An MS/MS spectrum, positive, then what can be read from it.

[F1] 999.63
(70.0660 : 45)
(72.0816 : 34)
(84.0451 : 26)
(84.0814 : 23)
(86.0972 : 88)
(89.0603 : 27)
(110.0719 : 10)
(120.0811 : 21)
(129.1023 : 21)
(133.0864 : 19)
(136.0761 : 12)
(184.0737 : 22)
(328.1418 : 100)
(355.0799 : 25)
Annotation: Low-mass fragments fit 136.0761 C8H10NO+, 133.0864 C6H13O3+, 89.0603 C4H9O2+, 86.0972 C5H12N+, 84.0814 C5H10N+, 84.0451 C4H6NO+, 72.0816 C4H10N+, 70.0660 C4H8N+. Commonly read as 133.0864 (polyethylene glycol unit), 89.0603 (polyethylene glycol unit), 84.0814 (lysine or pipecolate immonium), though other structures fit. It comes off at 11.7 min.

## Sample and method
Organism or sample type: Nostoc punctiforme
Acquired on: Q Exactive
Preparation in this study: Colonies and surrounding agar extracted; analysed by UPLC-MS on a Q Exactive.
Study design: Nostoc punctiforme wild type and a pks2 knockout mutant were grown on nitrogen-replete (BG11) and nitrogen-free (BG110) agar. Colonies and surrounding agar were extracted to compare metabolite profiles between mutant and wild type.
Sample metadata: strain: ATCC 29133 (PCC 73102); genotype: pks2 knockout
Dataset: Nostoc punctiforme ATCC 29133
MassIVE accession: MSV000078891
